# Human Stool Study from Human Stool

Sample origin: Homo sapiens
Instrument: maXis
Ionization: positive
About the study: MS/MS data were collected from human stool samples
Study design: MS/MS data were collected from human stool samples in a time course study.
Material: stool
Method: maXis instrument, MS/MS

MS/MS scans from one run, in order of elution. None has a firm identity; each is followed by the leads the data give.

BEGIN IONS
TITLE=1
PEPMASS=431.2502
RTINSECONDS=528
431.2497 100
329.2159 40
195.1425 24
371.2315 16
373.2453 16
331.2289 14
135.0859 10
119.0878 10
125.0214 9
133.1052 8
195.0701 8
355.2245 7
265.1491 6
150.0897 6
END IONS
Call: Losses from the precursor: C2H4O2 to 371.2315.

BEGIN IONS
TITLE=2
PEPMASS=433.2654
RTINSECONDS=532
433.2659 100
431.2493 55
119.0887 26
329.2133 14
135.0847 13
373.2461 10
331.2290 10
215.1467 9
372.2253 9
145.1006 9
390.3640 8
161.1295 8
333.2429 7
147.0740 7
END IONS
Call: Losses from the precursor: C2H4O2 to 373.2461.

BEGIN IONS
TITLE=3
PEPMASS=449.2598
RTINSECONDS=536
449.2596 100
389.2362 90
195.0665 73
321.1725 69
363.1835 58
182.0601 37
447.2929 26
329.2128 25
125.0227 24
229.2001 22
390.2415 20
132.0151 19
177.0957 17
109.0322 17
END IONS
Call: Losses from the precursor: C2H4O2 to 389.2362.

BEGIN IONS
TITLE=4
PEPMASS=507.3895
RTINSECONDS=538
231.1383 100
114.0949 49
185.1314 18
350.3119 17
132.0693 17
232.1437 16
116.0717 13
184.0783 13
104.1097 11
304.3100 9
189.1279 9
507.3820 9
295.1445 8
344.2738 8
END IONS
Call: By mass alone: 116.0717 C5H10NO2+.

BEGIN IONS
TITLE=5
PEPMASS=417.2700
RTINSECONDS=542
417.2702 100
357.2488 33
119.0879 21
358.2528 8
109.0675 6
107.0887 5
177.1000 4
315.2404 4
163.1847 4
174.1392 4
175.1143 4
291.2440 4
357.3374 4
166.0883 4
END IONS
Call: Losses from the precursor: C2H4O2 to 357.2488.

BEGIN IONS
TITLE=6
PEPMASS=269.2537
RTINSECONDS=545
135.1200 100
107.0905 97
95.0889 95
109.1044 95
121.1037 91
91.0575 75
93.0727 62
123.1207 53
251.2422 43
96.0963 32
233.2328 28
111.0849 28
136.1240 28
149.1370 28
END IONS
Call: Losses from the precursor: H2O to 251.2422, 2 H2O to 233.2328.

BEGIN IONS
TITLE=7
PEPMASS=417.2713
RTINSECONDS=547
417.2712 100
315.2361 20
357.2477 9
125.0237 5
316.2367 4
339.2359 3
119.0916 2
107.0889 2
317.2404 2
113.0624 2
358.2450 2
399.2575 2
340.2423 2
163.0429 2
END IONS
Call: Candidate ion formulas, none certain: C19H37N4O6+, score 0.10. Losses from the precursor: C2H4O2 to 357.2477.

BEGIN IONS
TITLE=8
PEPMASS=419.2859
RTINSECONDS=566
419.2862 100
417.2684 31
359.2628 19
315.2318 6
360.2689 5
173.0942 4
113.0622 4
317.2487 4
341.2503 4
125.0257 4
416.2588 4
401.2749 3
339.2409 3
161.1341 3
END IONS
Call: Losses from the precursor: H2O to 401.2749, C2H4O2 to 359.2628.

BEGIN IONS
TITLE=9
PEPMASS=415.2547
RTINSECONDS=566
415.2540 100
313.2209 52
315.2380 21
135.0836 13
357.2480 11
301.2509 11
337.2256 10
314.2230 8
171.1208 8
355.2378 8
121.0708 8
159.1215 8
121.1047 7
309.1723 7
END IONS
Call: Unassigned.

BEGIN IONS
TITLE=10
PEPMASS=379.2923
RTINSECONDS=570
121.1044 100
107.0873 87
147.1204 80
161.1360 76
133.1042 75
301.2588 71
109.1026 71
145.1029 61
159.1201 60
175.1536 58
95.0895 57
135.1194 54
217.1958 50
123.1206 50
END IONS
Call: By mass alone: 109.1026 C8H13+, 107.0873 C8H11+.

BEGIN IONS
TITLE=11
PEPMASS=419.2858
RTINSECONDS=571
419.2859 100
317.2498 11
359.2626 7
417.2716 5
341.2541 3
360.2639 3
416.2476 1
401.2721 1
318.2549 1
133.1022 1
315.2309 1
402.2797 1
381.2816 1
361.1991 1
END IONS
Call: Losses from the precursor: C2H4O2 to 359.2626.

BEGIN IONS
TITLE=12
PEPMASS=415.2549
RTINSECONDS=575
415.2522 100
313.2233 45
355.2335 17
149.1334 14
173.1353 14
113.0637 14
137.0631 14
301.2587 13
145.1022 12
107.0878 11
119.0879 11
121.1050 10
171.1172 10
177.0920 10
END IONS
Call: Losses from the precursor: C2H4O2 to 355.2335. By mass alone: 149.1334 C11H17+.

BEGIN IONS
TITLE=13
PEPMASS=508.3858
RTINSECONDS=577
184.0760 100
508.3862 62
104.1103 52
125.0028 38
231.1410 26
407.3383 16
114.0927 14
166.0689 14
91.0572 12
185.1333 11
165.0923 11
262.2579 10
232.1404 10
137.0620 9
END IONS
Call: Unknown.

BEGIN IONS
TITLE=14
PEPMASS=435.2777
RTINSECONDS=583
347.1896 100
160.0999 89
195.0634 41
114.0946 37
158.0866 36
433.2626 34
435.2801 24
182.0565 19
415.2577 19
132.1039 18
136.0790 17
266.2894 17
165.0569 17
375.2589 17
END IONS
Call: Losses from the precursor: C2H4O2 to 375.2589. By mass alone: 132.1039 C6H14NO2+.

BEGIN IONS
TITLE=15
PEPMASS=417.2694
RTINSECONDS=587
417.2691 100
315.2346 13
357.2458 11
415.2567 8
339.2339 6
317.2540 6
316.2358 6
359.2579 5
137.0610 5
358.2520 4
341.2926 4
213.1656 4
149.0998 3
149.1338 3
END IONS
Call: Losses from the precursor: C2H4O2 to 357.2458. By mass alone: 149.1338 C11H17+.
